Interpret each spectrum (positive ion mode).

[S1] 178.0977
[54.0344   11 "C3H4N+", 84.0222   7, 94.0653   11 "C6H8N+ (C3H4N2O lost)", 95.0607   16 "C5H7N2+ (C4H5NO lost)", 112.9253   7, 116.9718   12, 121.0763   11 "C7H9N2+ (C2H3NO lost)", 126.0663   100 "C5H8N3O+ (C4H4 lost)", 136.0757   8 "C8H10NO+ (CH2N2 lost)", 136.0864   14 "C7H10N3+ (C2H2O lost)", 137.0713   15 "C7H9N2O+ (C2H3N lost)", 137.1088   7, 137.9228   8, 138.0663   14 "C6H8N3O+ (C3H4 lost)", 142.1601   7, 155.9335   41, 161.0707   13 "C9H9N2O+ (NH3 lost)", 178.0980   62 "C9H12N3O+ precursor"]
ID: Best ion formula, uncertain: C9H12N3O+. Estimated probability 0.83. RT = 418 s

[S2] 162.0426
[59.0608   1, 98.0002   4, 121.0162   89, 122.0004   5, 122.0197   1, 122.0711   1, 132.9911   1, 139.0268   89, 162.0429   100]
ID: Likely calcium adduct ion: CaC2H10N4O2+. Estimated probability 0.67. RT = 420 s

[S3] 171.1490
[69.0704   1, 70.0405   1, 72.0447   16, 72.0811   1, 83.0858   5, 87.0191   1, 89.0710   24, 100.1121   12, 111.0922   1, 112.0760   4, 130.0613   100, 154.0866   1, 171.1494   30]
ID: C9H19N2O+; most likely C9H18N2O as [M+H]+. No structure assigned. Much of the strong signal is not assigned to this ion. RT = 415 s

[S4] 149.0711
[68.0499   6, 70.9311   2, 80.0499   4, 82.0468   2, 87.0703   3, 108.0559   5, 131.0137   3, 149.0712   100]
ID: C8H9N2O+; most likely C8H8N2O as [M+H]+. No structure assigned. RT = 417 s

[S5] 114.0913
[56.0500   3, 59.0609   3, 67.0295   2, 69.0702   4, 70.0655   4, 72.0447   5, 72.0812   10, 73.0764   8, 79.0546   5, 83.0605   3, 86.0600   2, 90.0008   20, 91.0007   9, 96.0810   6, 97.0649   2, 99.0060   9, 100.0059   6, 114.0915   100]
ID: C6H12NO+; most likely C6H11NO as [M+H]+. No structure assigned. RT = 421 s

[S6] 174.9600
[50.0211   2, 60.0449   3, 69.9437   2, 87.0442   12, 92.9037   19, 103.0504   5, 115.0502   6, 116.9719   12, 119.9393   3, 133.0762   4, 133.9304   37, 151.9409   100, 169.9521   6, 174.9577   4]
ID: Reads as inorganic or metal-containing ion. Estimated probability 0.80. RT = 412 s

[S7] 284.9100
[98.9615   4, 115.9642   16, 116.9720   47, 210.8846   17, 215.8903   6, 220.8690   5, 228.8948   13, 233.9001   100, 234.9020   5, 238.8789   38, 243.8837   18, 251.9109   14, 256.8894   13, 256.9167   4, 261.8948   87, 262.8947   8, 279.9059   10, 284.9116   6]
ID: Reads as inorganic or metal-containing ion. Estimated probability 0.80. RT = 414 s

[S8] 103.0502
[58.0657   3, 59.0609   4 "C2H7N2+ (CO2 lost)", 60.0449   100 "C2H6NO+ (HNCO lost)", 61.0401   41, 62.9296   3, 74.0968   4, 103.0505   2 "C3H7N2O2+ precursor"]
ID: [M+H]+ of C3H6N2O2, probably Acetylurea, CC(=O)NC(N)=O. Estimated probability 0.80. RT = 414 s.
Possible structures for C3H6N2O2 [M+H]+ (probability): Acetylurea, CC(=O)NC(N)=O, p=0.80; something else, p=0.20

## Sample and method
Source given for the study: environmental samples
Mass spectrometer: Q Exactive
Study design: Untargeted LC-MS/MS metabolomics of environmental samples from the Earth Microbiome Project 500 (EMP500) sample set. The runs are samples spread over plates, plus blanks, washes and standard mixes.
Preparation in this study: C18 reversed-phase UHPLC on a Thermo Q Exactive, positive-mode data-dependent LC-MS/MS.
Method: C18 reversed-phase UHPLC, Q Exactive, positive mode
Data set: EMP 500 Metabolomics
Tags: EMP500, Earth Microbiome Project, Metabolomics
